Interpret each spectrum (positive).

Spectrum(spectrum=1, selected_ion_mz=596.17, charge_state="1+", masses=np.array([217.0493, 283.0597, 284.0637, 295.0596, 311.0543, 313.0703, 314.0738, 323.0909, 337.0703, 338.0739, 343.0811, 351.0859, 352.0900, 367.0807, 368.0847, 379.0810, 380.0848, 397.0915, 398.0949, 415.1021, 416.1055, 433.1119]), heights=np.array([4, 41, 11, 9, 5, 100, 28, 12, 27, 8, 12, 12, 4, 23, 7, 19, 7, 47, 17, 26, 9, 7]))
No confident match or formula. Retention 103 s.

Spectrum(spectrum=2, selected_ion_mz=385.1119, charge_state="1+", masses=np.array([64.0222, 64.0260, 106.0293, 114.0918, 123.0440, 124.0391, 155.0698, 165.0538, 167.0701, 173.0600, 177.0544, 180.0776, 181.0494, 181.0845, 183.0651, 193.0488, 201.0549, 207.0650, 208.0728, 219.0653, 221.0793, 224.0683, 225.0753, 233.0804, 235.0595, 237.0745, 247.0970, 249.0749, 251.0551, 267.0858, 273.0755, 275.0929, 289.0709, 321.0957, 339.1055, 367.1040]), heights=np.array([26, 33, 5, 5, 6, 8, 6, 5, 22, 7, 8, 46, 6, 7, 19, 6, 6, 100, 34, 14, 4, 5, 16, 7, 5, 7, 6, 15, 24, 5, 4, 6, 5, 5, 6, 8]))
Small ions: 124.0391 C6H6NO2+, 123.0440 C7H7O2+, 114.0918 C6H12NO+. Retention 104 s.

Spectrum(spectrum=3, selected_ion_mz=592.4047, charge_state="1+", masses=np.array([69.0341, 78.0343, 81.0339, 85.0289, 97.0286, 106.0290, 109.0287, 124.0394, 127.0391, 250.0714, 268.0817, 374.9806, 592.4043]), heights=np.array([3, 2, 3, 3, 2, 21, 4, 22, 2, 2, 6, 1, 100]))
Small ions: 127.0391 C6H7O3+, 124.0394 C6H6NO2+, 109.0287 C6H5O2+, 97.0286 C5H5O2+, 85.0289 C4H5O2+, 81.0339 C5H5O+, 78.0343 C5H4N+, 69.0341 C4H5O+. Retention 113 s.

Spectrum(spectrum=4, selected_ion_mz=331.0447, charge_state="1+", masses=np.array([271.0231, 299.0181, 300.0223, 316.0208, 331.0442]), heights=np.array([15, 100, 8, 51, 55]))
No confident match or formula. Retention 120 s.

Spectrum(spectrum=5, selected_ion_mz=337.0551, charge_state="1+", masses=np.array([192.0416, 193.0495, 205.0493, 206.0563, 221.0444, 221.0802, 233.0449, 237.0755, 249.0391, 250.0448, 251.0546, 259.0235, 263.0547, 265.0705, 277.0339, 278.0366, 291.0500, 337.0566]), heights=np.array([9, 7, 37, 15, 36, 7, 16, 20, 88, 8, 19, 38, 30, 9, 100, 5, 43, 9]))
Not annotated. Retention 122 s.

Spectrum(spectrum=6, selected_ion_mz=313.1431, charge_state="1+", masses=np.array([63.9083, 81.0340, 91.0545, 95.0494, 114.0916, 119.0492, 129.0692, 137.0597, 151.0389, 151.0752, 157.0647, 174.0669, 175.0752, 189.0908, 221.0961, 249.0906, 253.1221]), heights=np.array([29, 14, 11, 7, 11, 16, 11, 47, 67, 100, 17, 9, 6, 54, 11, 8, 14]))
Small ions: 114.0916 C6H12NO+, 95.0494 C6H7O+, 91.0545 C7H7+, 81.0340 C5H5O+. Retention 122 s.

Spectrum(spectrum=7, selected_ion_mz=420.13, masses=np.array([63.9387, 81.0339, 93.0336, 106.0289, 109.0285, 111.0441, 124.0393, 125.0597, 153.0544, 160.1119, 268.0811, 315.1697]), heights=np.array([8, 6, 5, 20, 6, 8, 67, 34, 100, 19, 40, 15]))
Small ions: 160.1119 C11H14N+, 153.0544 C8H9O3+, 125.0597 C7H9O2+, 124.0393 C6H6NO2+, 111.0441 C6H7O2+, 109.0285 C6H5O2+, 93.0336 C6H5O+, 81.0339 C5H5O+. Retention 123 s.

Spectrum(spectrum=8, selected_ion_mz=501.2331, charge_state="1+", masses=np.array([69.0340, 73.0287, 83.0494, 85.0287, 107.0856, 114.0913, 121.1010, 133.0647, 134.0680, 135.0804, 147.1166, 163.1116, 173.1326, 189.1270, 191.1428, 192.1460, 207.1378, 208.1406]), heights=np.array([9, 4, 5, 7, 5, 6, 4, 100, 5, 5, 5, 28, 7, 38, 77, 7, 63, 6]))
Small ions: 173.1326 C13H17+, 163.1116 C11H15O+, 114.0913 C6H12NO+, 107.0856 C8H11+, 85.0287 C4H5O2+, 83.0494 C5H7O+, 69.0340 C4H5O+. Retention 124 s.

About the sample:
Organism: Euphorbiaceae
Instrument: Q-Exactive Plus
Preparation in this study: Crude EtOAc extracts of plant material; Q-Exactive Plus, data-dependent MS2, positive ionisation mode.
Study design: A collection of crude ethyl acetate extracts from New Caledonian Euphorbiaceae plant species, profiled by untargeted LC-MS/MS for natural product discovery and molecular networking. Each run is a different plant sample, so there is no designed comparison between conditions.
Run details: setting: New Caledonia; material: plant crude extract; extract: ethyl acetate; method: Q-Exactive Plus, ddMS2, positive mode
Title: New Caledonian Euphorbiaceae part1
Tags: euphorbiaceae, new-caledonia
MassIVE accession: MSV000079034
